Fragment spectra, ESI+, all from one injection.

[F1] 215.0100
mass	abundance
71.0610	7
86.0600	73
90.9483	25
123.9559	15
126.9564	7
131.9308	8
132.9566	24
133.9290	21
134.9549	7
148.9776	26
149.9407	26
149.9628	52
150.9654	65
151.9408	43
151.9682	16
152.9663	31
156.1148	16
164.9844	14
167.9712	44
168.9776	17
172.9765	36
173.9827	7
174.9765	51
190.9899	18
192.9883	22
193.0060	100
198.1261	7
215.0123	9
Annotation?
Likely inorganic or metal-containing ion. RT 262 s.

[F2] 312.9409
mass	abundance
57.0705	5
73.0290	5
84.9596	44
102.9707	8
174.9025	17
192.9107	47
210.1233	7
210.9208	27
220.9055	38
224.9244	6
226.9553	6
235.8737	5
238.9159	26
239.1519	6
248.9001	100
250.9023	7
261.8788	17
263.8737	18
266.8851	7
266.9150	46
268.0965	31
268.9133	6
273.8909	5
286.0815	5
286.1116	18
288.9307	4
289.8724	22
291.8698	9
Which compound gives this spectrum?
Likely inorganic or metal-containing ion. RT 266 s.

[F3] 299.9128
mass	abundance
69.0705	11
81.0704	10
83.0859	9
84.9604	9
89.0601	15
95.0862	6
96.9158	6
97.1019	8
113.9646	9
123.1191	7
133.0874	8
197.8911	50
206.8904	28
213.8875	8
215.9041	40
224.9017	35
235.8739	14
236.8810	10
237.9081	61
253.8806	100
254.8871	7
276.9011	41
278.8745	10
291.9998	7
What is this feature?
Likely inorganic or metal-containing ion. RT 276 s.

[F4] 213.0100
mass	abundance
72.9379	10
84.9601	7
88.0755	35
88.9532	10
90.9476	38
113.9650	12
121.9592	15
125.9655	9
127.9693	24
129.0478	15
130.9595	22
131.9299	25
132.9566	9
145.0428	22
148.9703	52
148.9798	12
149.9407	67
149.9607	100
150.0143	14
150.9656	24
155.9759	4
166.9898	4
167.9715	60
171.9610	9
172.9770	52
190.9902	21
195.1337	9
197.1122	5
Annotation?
Likely inorganic or metal-containing ion. RT 262 s.

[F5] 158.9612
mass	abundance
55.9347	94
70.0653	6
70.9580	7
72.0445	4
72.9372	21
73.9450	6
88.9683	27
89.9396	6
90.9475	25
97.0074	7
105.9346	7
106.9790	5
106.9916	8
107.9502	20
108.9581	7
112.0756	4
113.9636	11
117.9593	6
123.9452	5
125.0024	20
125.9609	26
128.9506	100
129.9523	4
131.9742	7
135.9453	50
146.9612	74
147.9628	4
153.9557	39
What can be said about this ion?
Likely inorganic or metal-containing ion. RT 262 s.

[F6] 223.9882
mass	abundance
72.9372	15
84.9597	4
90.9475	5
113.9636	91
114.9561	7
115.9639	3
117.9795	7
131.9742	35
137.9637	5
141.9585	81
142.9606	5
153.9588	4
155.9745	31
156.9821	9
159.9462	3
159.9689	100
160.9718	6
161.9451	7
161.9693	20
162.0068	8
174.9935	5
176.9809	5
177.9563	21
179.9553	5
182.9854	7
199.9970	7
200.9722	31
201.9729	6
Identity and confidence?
Likely inorganic or metal-containing ion. RT 262 s.

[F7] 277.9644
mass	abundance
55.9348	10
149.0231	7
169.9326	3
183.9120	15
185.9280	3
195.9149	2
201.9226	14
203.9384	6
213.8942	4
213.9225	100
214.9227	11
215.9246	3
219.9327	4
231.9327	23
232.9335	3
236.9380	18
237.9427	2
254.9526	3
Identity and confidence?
Likely inorganic or metal-containing ion. RT 268 s.

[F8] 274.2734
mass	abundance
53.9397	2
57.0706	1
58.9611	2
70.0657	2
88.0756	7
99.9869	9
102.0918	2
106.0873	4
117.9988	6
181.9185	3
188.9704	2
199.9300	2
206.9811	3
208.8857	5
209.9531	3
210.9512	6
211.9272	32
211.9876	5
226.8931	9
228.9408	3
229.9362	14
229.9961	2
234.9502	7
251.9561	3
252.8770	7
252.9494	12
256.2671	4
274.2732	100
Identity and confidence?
The ion is C16H36NO2+. RT 263 s.

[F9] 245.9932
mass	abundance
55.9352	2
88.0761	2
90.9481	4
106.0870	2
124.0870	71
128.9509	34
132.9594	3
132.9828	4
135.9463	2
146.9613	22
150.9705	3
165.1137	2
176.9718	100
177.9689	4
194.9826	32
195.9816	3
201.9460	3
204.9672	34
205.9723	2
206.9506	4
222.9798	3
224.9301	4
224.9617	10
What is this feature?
Likely inorganic or metal-containing ion. RT 275 s.

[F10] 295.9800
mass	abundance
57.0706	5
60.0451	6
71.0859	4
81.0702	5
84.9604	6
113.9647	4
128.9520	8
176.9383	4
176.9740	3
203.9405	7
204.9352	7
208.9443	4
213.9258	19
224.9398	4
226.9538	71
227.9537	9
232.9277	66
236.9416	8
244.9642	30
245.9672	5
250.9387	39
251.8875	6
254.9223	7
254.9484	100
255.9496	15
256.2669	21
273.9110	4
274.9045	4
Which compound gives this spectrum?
Likely inorganic or metal-containing ion. RT 264 s.

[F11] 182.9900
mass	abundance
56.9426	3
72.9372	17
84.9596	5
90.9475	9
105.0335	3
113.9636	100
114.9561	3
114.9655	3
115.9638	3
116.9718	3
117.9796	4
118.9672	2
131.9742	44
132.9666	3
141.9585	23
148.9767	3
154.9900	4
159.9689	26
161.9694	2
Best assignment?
Likely inorganic or metal-containing ion. RT 279 s.

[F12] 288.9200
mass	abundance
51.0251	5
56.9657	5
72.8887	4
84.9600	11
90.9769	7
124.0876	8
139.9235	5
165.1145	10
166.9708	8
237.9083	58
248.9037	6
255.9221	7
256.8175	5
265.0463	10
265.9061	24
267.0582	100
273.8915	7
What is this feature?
Likely inorganic or metal-containing ion. RT 275 s.

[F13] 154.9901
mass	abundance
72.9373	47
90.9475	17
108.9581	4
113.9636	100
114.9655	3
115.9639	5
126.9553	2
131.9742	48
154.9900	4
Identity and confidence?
Likely inorganic or metal-containing ion. RT 280 s.

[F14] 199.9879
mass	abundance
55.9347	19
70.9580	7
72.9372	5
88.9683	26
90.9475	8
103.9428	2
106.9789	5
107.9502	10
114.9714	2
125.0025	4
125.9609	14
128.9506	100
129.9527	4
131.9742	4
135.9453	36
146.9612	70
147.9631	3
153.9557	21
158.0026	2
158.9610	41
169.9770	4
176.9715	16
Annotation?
Likely inorganic or metal-containing ion. RT 267 s.

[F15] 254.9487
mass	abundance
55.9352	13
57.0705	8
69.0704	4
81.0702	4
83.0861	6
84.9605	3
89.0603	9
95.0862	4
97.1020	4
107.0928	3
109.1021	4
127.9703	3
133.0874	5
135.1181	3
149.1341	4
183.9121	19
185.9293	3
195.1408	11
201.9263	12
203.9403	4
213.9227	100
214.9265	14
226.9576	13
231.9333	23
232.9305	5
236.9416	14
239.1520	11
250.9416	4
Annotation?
Likely inorganic or metal-containing ion. RT 276 s.

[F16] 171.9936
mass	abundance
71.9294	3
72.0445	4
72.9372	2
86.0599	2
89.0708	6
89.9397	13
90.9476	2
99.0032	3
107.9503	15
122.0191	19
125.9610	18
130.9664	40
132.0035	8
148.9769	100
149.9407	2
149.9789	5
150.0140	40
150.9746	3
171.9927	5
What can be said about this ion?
Likely inorganic or metal-containing ion. RT 280 s.

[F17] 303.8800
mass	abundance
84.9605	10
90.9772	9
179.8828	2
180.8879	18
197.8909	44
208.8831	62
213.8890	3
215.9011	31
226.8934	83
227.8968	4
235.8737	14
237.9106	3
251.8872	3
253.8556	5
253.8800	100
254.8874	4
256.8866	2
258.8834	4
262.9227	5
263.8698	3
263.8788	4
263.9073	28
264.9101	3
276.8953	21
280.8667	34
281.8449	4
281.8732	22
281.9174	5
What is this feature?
Likely inorganic or metal-containing ion. RT 268 s.

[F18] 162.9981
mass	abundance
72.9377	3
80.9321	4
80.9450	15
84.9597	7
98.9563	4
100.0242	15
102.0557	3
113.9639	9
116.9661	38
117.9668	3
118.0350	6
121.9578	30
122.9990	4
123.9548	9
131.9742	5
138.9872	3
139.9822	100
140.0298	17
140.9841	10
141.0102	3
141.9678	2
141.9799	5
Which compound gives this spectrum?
Likely inorganic or metal-containing ion. RT 269 s.

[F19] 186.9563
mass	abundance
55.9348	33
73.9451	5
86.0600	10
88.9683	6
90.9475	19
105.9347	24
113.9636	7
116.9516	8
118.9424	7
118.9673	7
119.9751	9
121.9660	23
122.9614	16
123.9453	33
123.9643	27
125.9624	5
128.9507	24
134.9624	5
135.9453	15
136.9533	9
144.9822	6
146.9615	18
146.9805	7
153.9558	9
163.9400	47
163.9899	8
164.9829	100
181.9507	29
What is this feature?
Likely inorganic or metal-containing ion. RT 263 s.

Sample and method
MS platform: Q Exactive
Study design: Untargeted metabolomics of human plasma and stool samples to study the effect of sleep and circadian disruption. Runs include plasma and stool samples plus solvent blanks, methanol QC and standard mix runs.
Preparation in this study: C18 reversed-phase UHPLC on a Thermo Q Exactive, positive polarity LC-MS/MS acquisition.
Run type: pooled QC
Method: C18 RP-UHPLC, positive mode, Q Exactive
Project: ONR HumanStudy
Keywords: Sleep
